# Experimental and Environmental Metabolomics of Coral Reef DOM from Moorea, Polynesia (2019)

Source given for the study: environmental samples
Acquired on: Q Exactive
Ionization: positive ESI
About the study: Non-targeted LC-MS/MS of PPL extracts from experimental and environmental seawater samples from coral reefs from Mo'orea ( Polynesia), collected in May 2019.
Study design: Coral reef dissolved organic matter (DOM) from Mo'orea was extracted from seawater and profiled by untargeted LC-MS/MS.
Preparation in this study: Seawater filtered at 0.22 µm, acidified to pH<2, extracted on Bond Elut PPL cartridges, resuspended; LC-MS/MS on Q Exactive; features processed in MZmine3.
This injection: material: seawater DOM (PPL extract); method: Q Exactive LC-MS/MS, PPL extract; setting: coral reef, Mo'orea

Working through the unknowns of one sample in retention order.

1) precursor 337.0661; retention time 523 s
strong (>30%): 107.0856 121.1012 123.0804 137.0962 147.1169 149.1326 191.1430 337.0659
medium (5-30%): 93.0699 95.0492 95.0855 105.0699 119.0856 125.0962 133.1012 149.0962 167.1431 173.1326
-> Small ions: 133.1012 C10H13+, 125.0962 C8H13O+, 123.0804 C8H11O+, 121.1012 C9H13+, 119.0856 C9H11+, 107.0856 C8H11+, 105.0699 C8H9+, 95.0855 C7H11+, 95.0492 C6H7O+, 93.0699 C7H9+. Candidate ion formulas, none certain: C14H18BrN4O+, score 0.08. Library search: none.

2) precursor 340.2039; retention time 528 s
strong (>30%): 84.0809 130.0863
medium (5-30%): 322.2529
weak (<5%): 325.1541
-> Best ion formula, uncertain: C19H31ClNO2+.
Chance of each structure for C19H30ClNO2 [M+H]+: Makalika ester, C=C(CC=CC=CCl)CC(OC(=O)C1CCCN1C)C(C)(C)C, p=43%; something else, p=57%
Peak assignments: 130.0863: C6H12NO2+; 84.0809: C5H10N+

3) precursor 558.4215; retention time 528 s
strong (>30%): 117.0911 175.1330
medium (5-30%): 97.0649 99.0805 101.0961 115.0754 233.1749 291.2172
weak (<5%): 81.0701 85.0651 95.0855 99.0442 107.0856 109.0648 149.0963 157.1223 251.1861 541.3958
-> Likely PPG (9), CC(O)COC(C)COC(C)COC(C)COC(C)COC(C)COC(C)COC(C)COC(C)CO (C27H56O10, [M+NH4]+).
Chance of each structure for C27H56O10 [M+NH4]+: PPG (9), CC(O)COC(C)COC(C)COC(C)COC(C)COC(C)COC(C)COC(C)COC(C)CO, p=81%; something else, p=19%
Peak assignments: 291.2172: C15H31O5+; 233.1749: C12H25O4+; 175.1330: C9H19O3+; 117.0911: C6H13O2+; 115.0754: C6H11O2+; 101.0961: C6H13O+; 99.0805: C6H11O+; 97.0649: C6H9O+; 85.0651: C5H9O+

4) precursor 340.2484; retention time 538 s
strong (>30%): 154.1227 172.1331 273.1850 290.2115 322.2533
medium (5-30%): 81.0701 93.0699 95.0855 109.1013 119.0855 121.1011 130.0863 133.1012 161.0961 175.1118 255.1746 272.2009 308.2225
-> Ion C19H34NO4+, likely [M+H]+ of C19H33NO4; structure open.
Peak assignments: 308.2225: C18H30NO3+ loss of CH4O; 290.2115: C18H28NO2+ loss of CH6O2; 273.1850: C18H25O2+ loss of CH9NO2; 272.2009: C18H26NO+ loss of CH8O3; 255.1746: C18H23O+ loss of CH11NO3; 175.1118: C12H15O+ loss of C7H19NO3; 172.1331: C9H18NO2+ loss of C10H16O2; 161.0961: C11H13O+ loss of C8H21NO3; 154.1227: C9H16NO+ loss of C10H18O3; 133.1012: C10H13+; 130.0863: C6H12NO2+; 121.1011: C9H13+; 119.0855: C9H11+; 109.1013: C8H13+; 95.0855: C7H11+; 93.0699: C7H9+; 81.0701: C6H9+

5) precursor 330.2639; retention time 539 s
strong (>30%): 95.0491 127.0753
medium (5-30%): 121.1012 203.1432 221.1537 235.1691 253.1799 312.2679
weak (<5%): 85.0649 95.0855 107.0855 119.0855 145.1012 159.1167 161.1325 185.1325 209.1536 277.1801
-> Ion C18H36NO4+, likely [M+NH4]+ of C18H32O4; structure open.
Peak assignments: 253.1799: C15H25O3+ loss of C3H11NO; 235.1691: C15H23O2+ loss of C3H13NO2; 145.1012: C11H13+ loss of C7H23NO4; 127.0753: C7H11O2+; 121.1012: C9H13+; 119.0855: C9H11+; 95.0491: C6H7O+; 85.0649: C5H9O+

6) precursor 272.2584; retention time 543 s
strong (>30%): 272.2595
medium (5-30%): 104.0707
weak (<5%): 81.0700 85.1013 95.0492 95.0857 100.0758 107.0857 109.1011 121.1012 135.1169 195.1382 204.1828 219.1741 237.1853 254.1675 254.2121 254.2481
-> Ion C16H34NO2+, likely [M+H]+ of C16H33NO2; structure open.
Peak assignments: 272.2595: C16H34NO2+ precursor; 254.2481: C16H32NO+ loss of H2O; 135.1169: C10H15+ loss of C6H19NO2; 121.1012: C9H13+ loss of C7H21NO2; 109.1011: C8H13+ loss of C8H21NO2; 107.0857: C8H11+ loss of C8H23NO2; 104.0707: C4H10NO2+ loss of C12H24; 100.0758: C5H10NO+ loss of C11H24O; 95.0857: C7H11+ loss of C9H23NO2; 85.1013: C6H13+ loss of C10H21NO2

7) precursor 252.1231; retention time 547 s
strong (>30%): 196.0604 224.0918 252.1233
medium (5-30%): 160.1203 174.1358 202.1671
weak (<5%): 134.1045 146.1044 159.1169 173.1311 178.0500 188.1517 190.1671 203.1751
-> Likely CCOC(=O)c1cc(C(=O)OCC)c(C)nc1C (C13H17NO4, [M+H]+). Likely class: Pyridines and derivatives.
Chance of each structure for C13H17NO4 [M+H]+: CCOC(=O)c1cc(C(=O)OCC)c(C)nc1C, p=71%; diethyl 2-ethylpyridine-3,5-dicarboxylate, CCOC(=O)c1cnc(CC)c(C(=O)OCC)c1, p=8%; something else, p=21%
Peak assignments: 252.1233: C13H18NO4+ precursor; 224.0918: C11H14NO4+ loss of C2H4; 196.0604: C9H10NO4+ loss of C4H8

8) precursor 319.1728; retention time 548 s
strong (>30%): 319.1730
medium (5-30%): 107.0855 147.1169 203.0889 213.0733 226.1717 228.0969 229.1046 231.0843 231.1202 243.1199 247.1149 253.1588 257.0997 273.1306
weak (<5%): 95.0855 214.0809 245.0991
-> Precursor loses C2H6O to 273.1306. Small ions: 147.1169 C11H15+, 107.0855 C8H11+, 95.0855 C7H11+. Candidate ion formulas, none certain: C19H27O2S+, score 0.14. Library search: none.

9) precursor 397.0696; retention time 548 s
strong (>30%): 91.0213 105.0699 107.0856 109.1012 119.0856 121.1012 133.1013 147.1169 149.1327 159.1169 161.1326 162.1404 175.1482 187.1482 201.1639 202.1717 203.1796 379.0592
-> Precursor loses H2O to 379.0592. Small ions: 161.1326 C12H17+, 159.1169 C12H15+, 149.1327 C11H17+, 147.1169 C11H15+, 133.1013 C10H13+, 121.1012 C9H13+, 119.0856 C9H11+, 109.1012 C8H13+, 107.0856 C8H11+, 105.0699 C8H9+. No confident formula. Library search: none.

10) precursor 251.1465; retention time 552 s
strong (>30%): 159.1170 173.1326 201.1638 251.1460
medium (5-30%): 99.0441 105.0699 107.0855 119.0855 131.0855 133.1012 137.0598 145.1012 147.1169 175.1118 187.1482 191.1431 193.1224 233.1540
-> Best ion formula, uncertain: C15H23OS+.
Peak assignments: 251.1460: C15H23OS+ precursor; 201.1638: C15H21+ loss of H2OS; 191.1431: C13H19O+ loss of C2H4S; 187.1482: C14H19+ loss of CH4OS; 175.1118: C12H15O+ loss of C3H8S; 173.1326: C13H17+ loss of C2H6OS; 159.1170: C12H15+ loss of C3H8OS; 147.1169: C11H15+ loss of C4H8OS; 145.1012: C11H13+ loss of C4H10OS; 133.1012: C10H13+ loss of C5H10OS; 131.0855: C10H11+ loss of C5H12OS; 119.0855: C9H11+ loss of C6H12OS; 107.0855: C8H11+ loss of C7H12OS; 105.0699: C8H9+ loss of C7H14OS

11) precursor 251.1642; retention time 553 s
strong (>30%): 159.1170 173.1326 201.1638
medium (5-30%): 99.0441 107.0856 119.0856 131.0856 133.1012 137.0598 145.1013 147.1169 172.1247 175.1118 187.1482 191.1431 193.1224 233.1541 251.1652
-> Ion C15H23O3+, likely [M+H]+ of C15H22O3; structure open.
Peak assignments: 251.1652: C15H23O3+ precursor; 233.1541: C15H21O2+ loss of H2O; 193.1224: C12H17O2+ loss of C3H6O; 191.1431: C13H19O+ loss of C2H4O2; 187.1482: C14H19+ loss of CH2O2 + H2O; 175.1118: C12H15O+ loss of C3H8O2; 173.1326: C13H17+ loss of C2H6O3; 172.1247: C13H16+•; 159.1170: C12H15+ loss of C3H8O3; 147.1169: C11H15+ loss of C4H8O3; 145.1013: C11H13+ loss of C4H10O3; 137.0598: C8H9O2+ loss of C7H14O; 133.1012: C10H13+ loss of C5H10O3; 131.0856: C10H11+ loss of C5H12O3; 119.0856: C9H11+ loss of C6H12O3; 107.0856: C8H11+ loss of C7H12O3; 99.0441: C5H7O2+ loss of C10H16O

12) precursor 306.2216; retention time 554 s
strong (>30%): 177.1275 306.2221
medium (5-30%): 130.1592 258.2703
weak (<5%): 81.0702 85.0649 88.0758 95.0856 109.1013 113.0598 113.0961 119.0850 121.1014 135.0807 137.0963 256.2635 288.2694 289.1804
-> Small ions: 130.1592 C8H20N+, 95.0856 C7H11+. No confident formula. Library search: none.

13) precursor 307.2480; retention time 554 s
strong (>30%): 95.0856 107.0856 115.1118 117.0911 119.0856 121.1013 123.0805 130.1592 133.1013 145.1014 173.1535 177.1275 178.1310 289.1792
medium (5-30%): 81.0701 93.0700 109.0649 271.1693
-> Ion C16H35O5+, likely [M+H]+ of C16H34O5; structure open.
Chance of each structure for C16H34O5 [M+H]+: CCCCOCC(C)OCC(C)OCC(C)OCC(C)O, p=9%; 2-[2-[2-(2-butoxypropoxy)propoxy]propoxy]propan-1-ol, CCCCOC(C)COC(C)COC(C)COC(C)CO, p=4%; something else, p=87%
Peak assignments: 173.1535: C10H21O2+ loss of C6H14O3; 145.1014: C11H13+ loss of C5H22O5; 133.1013: C10H13+ loss of C6H22O5; 123.0805: C8H11O+ loss of C8H24O4; 121.1013: C9H13+ loss of C7H22O5; 119.0856: C9H11+ loss of C7H24O5; 117.0911: C6H13O2+ loss of C10H22O3; 115.1118: C7H15O+ loss of C9H20O4; 109.0649: C7H9O+ loss of C9H26O4; 107.0856: C8H11+; 95.0856: C7H11+; 93.0700: C7H9+; 81.0701: C6H9+

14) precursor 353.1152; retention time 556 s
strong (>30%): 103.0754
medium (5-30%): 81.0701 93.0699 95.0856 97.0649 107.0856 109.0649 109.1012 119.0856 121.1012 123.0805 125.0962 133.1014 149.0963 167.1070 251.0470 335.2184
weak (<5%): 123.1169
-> Best ion formula, uncertain: C17H22O6P+. Likely class: Organic phosphoric acids and derivatives. This scan alone may not settle the call.
Chance of each structure for C17H21O6P [M+H]+: COCCOCCOP(=O)(Oc1ccccc1)Oc1ccccc1 (in silico), p=12%; something else, p=88%
Peak assignments: 251.0470: C12H12O4P+ loss of C5H10O2; 167.1070: C10H15O2+ loss of C7H7O4P; 149.0963: C10H13O+; 133.1014: C10H13+; 125.0962: C8H13O+; 123.1169: C9H15+; 123.0805: C8H11O+; 121.1012: C9H13+; 119.0856: C9H11+; 109.1012: C8H13+; 109.0649: C7H9O+; 107.0856: C8H11+; 103.0754: C5H11O2+; 97.0649: C6H9O+; 95.0856: C7H11+; 93.0699: C7H9+; 81.0701: C6H9+

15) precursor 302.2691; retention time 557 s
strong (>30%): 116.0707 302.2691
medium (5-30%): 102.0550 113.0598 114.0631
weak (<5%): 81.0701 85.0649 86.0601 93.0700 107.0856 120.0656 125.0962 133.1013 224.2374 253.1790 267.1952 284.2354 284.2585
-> Likely CCCCCCCCCCCCCNC(C(=O)O)C(C)O or a close isomer (C17H35NO3, [M+H]+).
Peak assignments: 302.2691: C17H36NO3+ precursor; 284.2585: C17H34NO2+ loss of H2O; 224.2374: C15H30N+ loss of C2H6O3; 116.0707: C5H10NO2+ loss of C12H26O; 113.0598: C6H9O2+ loss of C11H27NO; 102.0550: C4H8NO2+; 86.0601: C4H8NO+
